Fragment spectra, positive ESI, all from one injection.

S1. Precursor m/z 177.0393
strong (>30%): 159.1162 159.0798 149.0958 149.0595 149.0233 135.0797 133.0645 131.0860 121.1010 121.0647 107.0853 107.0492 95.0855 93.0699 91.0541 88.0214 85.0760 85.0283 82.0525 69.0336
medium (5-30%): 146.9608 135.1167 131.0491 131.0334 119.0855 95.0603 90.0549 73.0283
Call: Best ion formula, uncertain: C6H9O6+. Some main peaks are unassigned, so the spectrum may be mixed. Elutes at 11 s.

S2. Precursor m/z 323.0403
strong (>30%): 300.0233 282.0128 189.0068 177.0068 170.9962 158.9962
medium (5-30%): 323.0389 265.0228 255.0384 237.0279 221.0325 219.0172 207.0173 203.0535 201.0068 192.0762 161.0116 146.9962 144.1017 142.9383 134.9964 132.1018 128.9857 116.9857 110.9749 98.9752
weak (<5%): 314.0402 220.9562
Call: Unknown. Elutes at 20 s.

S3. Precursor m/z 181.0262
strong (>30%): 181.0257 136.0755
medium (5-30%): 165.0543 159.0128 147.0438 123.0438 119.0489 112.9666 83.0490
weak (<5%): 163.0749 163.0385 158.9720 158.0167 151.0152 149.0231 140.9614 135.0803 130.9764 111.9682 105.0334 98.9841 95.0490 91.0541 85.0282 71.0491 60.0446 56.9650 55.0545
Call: Neutral losses: H3PO4 to 83.0490. By mass alone: 85.0282 C4H5O2+, 83.0490 C5H7O+, 71.0491 C4H7O+, 60.0446 C2H6NO+, 55.0545 C4H7+. Elutes at 21 s.

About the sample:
Source given for the study: built environment
Mass spectrometer: Q Exactive
Setting: office building
Method: C18 positive ESI Q Exactive Plus
Material: linoleum surface swab
Surface location: floor_addIfOfficeOrLab
Extract: 50% ethanol
Title: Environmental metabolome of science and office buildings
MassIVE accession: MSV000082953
